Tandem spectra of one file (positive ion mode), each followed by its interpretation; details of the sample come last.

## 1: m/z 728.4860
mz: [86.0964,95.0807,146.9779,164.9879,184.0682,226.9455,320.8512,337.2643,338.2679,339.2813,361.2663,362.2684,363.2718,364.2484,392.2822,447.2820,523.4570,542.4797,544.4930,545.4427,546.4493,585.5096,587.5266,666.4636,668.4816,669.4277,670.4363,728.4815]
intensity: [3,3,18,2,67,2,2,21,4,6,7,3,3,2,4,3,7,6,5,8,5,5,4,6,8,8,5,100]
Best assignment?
Tentative composition C39H71NO9P+. A better scan would help confirm this. Eluted at 549 s.

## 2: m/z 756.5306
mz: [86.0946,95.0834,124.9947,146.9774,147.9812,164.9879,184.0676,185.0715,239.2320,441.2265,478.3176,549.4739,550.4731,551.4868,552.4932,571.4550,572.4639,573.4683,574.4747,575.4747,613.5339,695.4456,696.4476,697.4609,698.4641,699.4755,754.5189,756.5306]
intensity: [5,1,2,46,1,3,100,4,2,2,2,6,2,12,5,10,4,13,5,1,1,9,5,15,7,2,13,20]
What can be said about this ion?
Neutral losses: C3H9N to 697.4609. Fragments with one fitting formula: 86.0946 C5H12N+. Eluted at 559 s.

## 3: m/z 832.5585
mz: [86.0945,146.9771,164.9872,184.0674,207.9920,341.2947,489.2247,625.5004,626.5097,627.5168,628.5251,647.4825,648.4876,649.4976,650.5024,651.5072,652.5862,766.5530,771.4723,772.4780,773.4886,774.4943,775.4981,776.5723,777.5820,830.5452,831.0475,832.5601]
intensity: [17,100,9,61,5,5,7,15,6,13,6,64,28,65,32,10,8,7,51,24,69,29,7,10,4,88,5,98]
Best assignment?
Neutral losses: C3H9N to 773.4886. Fragments with one fitting formula: 86.0945 C5H12N+. Eluted at 561 s.

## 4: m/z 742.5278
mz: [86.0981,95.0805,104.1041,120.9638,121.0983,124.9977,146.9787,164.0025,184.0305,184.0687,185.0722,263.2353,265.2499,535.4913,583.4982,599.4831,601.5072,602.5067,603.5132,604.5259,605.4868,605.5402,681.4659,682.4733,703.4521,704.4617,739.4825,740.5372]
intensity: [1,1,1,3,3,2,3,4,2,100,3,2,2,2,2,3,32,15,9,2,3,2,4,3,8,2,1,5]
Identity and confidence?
The ion is C41H77NO8P+. Some main peaks are unassigned, so the spectrum may be mixed. Eluted at 523 s.

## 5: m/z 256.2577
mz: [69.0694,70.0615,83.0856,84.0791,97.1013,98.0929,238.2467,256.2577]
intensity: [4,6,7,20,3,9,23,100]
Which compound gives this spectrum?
Neutral losses: H2O to 238.2467. Eluted at 521 s.

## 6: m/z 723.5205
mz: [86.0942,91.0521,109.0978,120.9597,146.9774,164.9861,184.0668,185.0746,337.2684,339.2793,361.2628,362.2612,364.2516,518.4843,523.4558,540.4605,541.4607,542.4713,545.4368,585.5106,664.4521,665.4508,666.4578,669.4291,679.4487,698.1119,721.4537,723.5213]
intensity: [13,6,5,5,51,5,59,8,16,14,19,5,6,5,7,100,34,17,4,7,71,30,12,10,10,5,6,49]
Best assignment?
Neutral losses: C3H9N to 664.4521. Fragments with one fitting formula: 86.0942 C5H12N+. Eluted at 563 s.

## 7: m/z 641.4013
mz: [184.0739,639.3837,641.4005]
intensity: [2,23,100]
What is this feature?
Tentative composition C36H58NaO8+. A better scan would help confirm this. Eluted at 509 s.

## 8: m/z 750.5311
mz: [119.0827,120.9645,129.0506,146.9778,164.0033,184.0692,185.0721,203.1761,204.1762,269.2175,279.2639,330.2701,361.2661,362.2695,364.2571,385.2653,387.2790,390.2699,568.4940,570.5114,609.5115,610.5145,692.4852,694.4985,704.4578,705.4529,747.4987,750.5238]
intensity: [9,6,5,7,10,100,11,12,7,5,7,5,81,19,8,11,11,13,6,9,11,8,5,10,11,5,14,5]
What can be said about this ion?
The ion is C43H77NO7P+. Eluted at 513 s.

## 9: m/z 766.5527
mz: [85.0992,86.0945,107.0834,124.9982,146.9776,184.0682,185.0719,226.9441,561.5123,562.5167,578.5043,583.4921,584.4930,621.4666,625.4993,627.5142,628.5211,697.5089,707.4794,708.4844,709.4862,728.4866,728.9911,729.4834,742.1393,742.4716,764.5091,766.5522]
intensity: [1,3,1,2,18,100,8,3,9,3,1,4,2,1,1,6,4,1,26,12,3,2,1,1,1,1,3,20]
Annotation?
Tentative composition C40H81NO10P+. A better scan would help confirm this. Some main peaks are unassigned, so the spectrum may be mixed. Eluted at 551 s.

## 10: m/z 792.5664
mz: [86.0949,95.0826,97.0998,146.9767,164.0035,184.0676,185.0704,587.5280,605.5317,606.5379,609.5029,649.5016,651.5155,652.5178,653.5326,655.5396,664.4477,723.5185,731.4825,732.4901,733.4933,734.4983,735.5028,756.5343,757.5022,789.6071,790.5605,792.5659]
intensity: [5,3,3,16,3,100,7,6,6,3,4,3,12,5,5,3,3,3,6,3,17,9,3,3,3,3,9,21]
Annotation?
Tentative composition C42H83NO10P+. Eluted at 566 s.

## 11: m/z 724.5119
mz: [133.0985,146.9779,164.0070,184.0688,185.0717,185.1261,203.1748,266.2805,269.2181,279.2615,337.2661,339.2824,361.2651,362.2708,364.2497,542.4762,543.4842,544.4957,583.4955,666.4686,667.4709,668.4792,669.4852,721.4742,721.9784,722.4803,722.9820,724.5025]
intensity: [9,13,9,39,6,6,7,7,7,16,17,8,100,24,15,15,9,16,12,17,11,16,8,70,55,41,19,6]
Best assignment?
Tentative composition C39H76NNaO7P+. This ion alone may not settle the call. Eluted at 536 s.

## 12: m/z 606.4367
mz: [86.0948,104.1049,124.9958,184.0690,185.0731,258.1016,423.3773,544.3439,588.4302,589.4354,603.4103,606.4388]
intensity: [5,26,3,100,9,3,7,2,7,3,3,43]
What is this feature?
The ion is C32H65NO7P+. Eluted at 512 s.

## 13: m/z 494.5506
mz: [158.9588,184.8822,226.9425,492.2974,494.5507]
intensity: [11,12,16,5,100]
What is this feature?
Reads as inorganic or metal-containing ion. A better scan would help confirm this. Eluted at 593 s.

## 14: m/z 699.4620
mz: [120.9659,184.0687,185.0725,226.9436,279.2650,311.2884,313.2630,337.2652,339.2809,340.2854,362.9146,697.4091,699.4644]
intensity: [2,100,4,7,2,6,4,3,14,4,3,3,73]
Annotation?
Tentative composition C37H68N2O8P+. A better scan would help confirm this. Eluted at 535 s.

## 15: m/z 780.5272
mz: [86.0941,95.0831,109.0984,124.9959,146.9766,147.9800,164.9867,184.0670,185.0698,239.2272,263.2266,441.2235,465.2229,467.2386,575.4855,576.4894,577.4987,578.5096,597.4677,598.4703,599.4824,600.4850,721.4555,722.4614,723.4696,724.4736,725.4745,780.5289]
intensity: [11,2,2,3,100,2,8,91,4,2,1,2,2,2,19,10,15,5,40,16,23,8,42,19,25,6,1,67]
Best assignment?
Neutral losses: C3H9N to 721.4555. Fragments with one fitting formula: 86.0941 C5H12N+. Eluted at 582 s.

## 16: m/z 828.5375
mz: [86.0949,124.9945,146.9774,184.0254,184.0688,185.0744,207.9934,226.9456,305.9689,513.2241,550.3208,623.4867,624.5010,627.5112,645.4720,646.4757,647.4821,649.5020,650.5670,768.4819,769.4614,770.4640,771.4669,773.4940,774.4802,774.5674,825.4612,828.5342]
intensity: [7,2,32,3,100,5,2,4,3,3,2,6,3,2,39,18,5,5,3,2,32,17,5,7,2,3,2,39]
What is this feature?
Tentative composition C46H80NNaO8P+. Eluted at 528 s.
Assigned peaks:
86.0949 = C5H12N+
770.4640 = C42H70NNaO8P+ loss of C4H10

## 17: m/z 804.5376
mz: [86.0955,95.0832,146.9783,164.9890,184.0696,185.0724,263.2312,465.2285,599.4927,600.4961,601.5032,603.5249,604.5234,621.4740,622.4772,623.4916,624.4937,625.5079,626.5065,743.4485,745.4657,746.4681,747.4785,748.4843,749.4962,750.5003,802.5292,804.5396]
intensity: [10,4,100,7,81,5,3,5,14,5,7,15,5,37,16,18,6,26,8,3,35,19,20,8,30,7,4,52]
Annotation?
The ion is C44H80NNaO8P+. Likely class: Glycerophospholipids. Eluted at 502 s.
Assigned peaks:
86.0955 = C5H12N+
745.4657 = C41H71NaO8P+ loss of C3H9N
746.4681 = C40H70NNaO8P+ loss of C4H10
749.4962 = C41H75NaO8P+ loss of C3H5N
804.5396 = C44H80NNaO8P+ precursor

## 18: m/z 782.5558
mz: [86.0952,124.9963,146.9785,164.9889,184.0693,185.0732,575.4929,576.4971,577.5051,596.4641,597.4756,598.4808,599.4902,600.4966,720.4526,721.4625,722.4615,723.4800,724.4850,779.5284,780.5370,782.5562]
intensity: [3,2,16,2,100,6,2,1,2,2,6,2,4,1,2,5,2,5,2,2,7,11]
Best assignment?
Tentative composition C42H82NNaO8P+. A better scan would help confirm this. Eluted at 502 s.
Assigned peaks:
723.4800 = C39H73NaO8P+ loss of C3H9N
782.5562 = C42H82NNaO8P+ precursor

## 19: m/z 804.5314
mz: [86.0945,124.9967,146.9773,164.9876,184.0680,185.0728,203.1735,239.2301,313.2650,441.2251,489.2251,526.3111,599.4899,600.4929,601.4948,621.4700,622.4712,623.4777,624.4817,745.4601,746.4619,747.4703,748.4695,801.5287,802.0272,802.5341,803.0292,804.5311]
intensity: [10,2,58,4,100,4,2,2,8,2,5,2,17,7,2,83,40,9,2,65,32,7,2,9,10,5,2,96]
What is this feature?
Neutral losses: C3H9N to 745.4601. Fragments with one fitting formula: 86.0945 C5H12N+. Eluted at 556 s.

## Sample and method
Organism or sample type: Mus musculus
Acquired on: impact
Preparation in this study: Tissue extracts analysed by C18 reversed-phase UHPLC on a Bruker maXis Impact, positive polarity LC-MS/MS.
Method: C18 RP-UHPLC positive maXis Impact
Material: cervix
